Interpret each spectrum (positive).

{"spectrum_id": "F1", "parent_mz": 247.1686, "MZ": [124.049,124.087,125.090,148.087,165.110,166.097,187.151,189.111,206.141,247.171], "height": [38,999,34,112,58,37,47,56,62,144], "ann": ["","C6H10N3+","","C8H10N3+","","","","","C10H16N5+",""]}
-> Best ion formula, uncertain: C12H19N6+. This scan alone may not settle the call. tR 8.6 min.

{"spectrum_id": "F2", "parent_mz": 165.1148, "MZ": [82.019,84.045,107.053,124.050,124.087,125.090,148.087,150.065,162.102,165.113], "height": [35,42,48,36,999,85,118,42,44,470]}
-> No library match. Candidate ion formulas, none certain: C8H13N4+, score 0.59. Assuming C8H13N4+: fragments: 148.087 C8H10N3+, 124.087 C6H10N3+. tR 8.7 min.

{"spectrum_id": "F3", "parent_mz": 166.0968, "MZ": [82.026,83.064,84.044,107.060,123.092,124.087,125.071,148.094,150.068,166.098], "height": [27,21,43,18,32,648,102,33,19,999], "ann": ["","","C4H6NO+","","C7H11N2+","C6H10N3+","C6H9N2O+","","","C8H12N3O+ (precursor)"]}
-> Likely formula C8H11N3O ([M+H]+, ion C8H12N3O+). tR 8.7 min.
Chance of each structure for C8H11N3O [M+H]+: CC(=O)Nc1ccc(C)c(N)n1 (in silico): 0.08; CC(=O)Nc1cc(C)cc(N)n1 (in silico): 0.04; CC(=O)Nc1nc(N)ccc1C (in silico): 0.03; not listed: 0.85

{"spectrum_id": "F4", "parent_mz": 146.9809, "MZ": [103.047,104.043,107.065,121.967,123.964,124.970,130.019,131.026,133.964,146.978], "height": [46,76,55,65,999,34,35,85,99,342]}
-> Reads as inorganic or metal-containing ion. tR 8.7 min.

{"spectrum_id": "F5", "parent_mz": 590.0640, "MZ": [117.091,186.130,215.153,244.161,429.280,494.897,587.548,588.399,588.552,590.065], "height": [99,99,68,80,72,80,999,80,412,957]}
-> Reads as inorganic or metal-containing ion. tR 8.8 min.

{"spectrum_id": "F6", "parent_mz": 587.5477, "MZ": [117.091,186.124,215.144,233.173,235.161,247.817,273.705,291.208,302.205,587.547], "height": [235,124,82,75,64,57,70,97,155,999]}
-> Best ion formula, uncertain: C36H72N2NaO2+. Another ion of the same compound would help confirm this. tR 8.8 min.

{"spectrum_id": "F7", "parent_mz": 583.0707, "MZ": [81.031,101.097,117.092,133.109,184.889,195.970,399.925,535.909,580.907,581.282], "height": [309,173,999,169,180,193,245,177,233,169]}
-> Reads as inorganic or metal-containing ion. This scan alone may not settle the call. tR 8.8 min.

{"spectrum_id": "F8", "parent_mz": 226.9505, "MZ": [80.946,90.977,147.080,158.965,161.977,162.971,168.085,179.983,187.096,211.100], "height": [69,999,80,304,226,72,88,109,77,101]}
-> Reads as inorganic or metal-containing ion. tR 8.8 min.

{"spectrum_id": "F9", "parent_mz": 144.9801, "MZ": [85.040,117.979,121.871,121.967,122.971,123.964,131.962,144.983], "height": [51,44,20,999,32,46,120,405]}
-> Reads as inorganic or metal-containing ion. tR 8.9 min.

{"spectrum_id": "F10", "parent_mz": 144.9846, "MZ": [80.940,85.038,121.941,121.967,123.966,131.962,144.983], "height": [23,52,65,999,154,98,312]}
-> Reads as inorganic or metal-containing ion. tR 8.9 min.

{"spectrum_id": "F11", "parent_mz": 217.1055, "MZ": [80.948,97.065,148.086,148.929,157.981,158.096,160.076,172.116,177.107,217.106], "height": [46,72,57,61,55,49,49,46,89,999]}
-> Reads as inorganic or metal-containing ion. This scan alone may not settle the call. tR 9.0 min.

{"spectrum_id": "F12", "parent_mz": 138.1023, "MZ": [84.055,109.076,138.101], "height": [47,35,999], "ann": ["C3H6N3+","C6H9N2+","C7H12N3+ (precursor)"]}
-> Best ion formula, uncertain: C7H12N3+. This scan alone may not settle the call. tR 9.1 min.

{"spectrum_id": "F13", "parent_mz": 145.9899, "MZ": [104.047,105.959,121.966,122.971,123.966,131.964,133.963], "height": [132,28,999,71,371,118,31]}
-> Reads as inorganic or metal-containing ion. tR 9.1 min.

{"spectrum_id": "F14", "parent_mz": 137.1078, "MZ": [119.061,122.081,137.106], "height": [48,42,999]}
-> Best ion formula, uncertain: C8H13N2+. This scan alone may not settle the call. tR 9.1 min.

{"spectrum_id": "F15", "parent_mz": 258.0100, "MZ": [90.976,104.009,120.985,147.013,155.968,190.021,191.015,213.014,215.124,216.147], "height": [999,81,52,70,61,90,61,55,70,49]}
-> Reads as inorganic or metal-containing ion. This scan alone may not settle the call. tR 9.2 min.

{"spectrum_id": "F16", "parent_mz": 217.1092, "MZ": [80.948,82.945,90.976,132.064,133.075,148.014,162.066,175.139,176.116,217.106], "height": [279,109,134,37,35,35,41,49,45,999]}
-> Reads as inorganic or metal-containing ion. This scan alone may not settle the call. tR 9.2 min.

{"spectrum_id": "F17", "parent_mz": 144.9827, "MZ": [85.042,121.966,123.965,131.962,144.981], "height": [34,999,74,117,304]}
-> Reads as inorganic or metal-containing ion. tR 9.3 min.

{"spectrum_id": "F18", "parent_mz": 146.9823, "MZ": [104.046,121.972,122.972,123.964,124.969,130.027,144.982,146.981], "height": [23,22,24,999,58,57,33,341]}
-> Reads as inorganic or metal-containing ion. tR 9.3 min.

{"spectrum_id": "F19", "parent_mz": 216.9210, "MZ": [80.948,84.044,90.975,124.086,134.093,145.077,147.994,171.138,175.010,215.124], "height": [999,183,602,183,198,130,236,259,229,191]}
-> Reads as salt cluster ion (C2O2ClF3Na3+). This scan alone may not settle the call. tR 9.4 min.

{"spectrum_id": "F20", "parent_mz": 166.1096, "MZ": [81.043,83.062,84.046,124.087,125.069,125.091,148.087,149.076], "height": [46,98,44,999,63,46,103,47], "ann": ["","","","C6H10N3+","","","",""]}
-> Best ion formula, uncertain: C7H12N5+. This scan alone may not settle the call. tR 9.5 min.
Chance of each structure for C7H11N5 [M+H]+: 2-(4,6-dimethylpyrimidin-2-yl)guanidine, Cc1cc(C)nc(N=C(N)N)n1: 0.12; 2-(2,6-dimethylpyrimidin-4-yl)guanidine, Cc1cc(N=C(N)N)nc(C)n1: 0.04; not listed: 0.84

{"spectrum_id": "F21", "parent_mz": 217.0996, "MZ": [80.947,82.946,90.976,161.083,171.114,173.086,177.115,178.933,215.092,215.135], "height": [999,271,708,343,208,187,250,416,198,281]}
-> Reads as inorganic or metal-containing ion. This scan alone may not settle the call. tR 9.5 min.

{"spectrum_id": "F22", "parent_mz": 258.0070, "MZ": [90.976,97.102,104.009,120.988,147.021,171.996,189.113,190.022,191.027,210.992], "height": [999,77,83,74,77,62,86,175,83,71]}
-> Reads as inorganic or metal-containing ion. This scan alone may not settle the call. tR 9.6 min.

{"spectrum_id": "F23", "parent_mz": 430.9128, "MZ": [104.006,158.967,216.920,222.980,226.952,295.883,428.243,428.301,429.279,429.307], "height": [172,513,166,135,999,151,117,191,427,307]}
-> Reads as inorganic or metal-containing ion. This scan alone may not settle the call. tR 9.6 min.

{"spectrum_id": "F24", "parent_mz": 165.1127, "MZ": [81.042,83.061,107.061,123.087,124.088,125.076,148.089,149.079,163.126,165.113], "height": [36,53,101,39,999,137,108,49,44,342], "ann": ["","C4H7N2+","C6H7N2+","","C6H10N3+","","","","","C8H13N4+ (precursor)"]}
-> Best ion formula, uncertain: C8H13N4+. This scan alone may not settle the call. tR 9.6 min.

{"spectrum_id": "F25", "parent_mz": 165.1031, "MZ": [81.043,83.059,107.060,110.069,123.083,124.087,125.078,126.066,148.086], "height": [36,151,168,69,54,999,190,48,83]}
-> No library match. Candidate ion formulas, none certain: C9H13N2O+, score 0.32. tR 9.7 min.

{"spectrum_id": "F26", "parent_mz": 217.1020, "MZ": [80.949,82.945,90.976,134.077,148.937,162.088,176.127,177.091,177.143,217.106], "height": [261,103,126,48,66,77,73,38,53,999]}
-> Reads as inorganic or metal-containing ion. This scan alone may not settle the call. tR 9.7 min.

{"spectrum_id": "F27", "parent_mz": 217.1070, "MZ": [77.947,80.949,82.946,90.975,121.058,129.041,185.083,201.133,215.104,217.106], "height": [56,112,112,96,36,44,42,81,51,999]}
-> Reads as inorganic or metal-containing ion. This scan alone may not settle the call. tR 9.7 min.

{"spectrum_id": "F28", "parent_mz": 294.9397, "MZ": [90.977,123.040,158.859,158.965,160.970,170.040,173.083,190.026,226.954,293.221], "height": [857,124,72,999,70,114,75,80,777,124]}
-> Reads as salt cluster ion (C4O4F6Na3+). tR 9.8 min.

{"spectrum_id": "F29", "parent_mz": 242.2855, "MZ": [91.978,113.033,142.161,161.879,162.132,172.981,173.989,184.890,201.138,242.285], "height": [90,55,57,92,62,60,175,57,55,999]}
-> Best ion formula, uncertain: C16H36N+. This scan alone may not settle the call. tR 9.8 min.

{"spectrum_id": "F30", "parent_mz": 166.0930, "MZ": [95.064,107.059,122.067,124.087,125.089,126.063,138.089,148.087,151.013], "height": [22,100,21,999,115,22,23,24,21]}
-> Best ion formula, uncertain: C10H13O2+. The selected precursor is its M+1 isotope peak. tR 9.8 min.

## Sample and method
Instrument: impact
Sample: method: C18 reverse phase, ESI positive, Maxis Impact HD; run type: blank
Project: Malawi Legume Study
Repository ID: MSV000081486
